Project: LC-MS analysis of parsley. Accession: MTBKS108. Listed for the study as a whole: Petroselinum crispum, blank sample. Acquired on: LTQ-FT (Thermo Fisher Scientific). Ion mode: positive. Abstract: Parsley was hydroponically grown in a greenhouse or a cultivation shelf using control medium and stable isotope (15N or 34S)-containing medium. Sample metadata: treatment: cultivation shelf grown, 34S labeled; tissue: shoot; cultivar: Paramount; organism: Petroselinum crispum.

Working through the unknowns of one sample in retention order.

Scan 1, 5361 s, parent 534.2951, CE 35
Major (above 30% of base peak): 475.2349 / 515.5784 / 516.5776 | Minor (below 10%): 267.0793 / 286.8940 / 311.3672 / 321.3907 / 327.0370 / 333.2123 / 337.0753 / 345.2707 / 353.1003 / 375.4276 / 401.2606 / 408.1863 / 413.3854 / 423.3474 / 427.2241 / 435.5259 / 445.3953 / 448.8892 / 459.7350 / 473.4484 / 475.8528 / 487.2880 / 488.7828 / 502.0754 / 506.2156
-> Tentative composition C24H50KNO7P+. Another ion of the same compound would help confirm this. Some main peaks are unassigned, so the spectrum may be mixed.

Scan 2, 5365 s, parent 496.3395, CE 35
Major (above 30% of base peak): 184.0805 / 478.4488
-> Tentative composition C24H51NO7P+. This scan alone may not settle the call. Some main peaks are unassigned, so the spectrum may be mixed.

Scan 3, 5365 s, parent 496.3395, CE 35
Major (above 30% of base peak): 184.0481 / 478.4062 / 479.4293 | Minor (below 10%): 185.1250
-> Tentative composition C24H51NO7P+. This scan alone may not settle the call. Some main peaks are unassigned, so the spectrum may be mixed.

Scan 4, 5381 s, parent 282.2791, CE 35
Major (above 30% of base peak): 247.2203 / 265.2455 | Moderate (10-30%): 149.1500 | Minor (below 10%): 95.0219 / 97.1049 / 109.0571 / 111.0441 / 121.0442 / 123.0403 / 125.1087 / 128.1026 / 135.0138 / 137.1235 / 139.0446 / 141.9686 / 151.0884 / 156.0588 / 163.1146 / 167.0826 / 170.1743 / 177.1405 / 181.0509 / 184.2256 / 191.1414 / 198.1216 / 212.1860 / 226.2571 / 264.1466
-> Tentative composition C18H36NO+. Some main peaks are unassigned, so the spectrum may be mixed.

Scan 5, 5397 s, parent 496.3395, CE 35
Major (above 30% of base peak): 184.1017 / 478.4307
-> Tentative composition C24H51NO7P+. This scan alone may not settle the call. Some main peaks are unassigned, so the spectrum may be mixed.

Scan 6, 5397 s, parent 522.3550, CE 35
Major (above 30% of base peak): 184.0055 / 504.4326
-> Tentative composition C26H53NO7P+. This scan alone may not settle the call.

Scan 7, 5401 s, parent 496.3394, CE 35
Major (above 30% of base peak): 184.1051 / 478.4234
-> Tentative composition C24H51NO7P+. This scan alone may not settle the call. Some main peaks are unassigned, so the spectrum may be mixed.

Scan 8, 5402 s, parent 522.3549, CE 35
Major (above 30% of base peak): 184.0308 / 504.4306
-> Tentative composition C26H53NO7P+. Class: Glycerophospholipids. This scan alone may not settle the call.

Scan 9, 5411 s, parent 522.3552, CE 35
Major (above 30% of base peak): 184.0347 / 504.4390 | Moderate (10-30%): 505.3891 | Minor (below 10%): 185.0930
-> Tentative composition C26H53NO7P+. This scan alone may not settle the call. Some main peaks are unassigned, so the spectrum may be mixed.

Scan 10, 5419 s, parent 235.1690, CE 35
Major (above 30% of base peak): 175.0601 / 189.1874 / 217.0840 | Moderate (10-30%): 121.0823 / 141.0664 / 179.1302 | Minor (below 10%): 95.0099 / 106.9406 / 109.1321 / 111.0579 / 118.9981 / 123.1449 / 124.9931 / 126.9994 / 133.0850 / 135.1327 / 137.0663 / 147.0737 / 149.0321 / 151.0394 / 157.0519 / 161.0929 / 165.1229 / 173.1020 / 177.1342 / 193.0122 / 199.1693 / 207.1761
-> Tentative composition C15H23O2+. The call may need more than this one scan. Some main peaks are unassigned, so the spectrum may be mixed.

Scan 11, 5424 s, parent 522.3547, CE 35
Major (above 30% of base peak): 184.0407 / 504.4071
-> Tentative composition C26H53NO7P+. This scan alone may not settle the call.

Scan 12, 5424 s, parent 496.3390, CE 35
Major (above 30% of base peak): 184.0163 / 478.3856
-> Tentative composition C24H51NO7P+. This scan alone may not settle the call. Some main peaks are unassigned, so the spectrum may be mixed.

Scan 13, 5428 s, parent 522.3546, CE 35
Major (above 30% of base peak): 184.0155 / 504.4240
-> Tentative composition C26H53NO7P+. This scan alone may not settle the call.
Peak formulas, by exact mass: 184.0155: C7H7NO3P+

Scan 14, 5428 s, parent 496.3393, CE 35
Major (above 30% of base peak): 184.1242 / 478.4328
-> Tentative composition C24H51NO7P+. This scan alone may not settle the call. Some main peaks are unassigned, so the spectrum may be mixed.

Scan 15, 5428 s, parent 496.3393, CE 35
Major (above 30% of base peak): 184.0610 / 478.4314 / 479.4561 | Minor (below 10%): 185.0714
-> Tentative composition C24H51NO7P+. This scan alone may not settle the call. Some main peaks are unassigned, so the spectrum may be mixed.
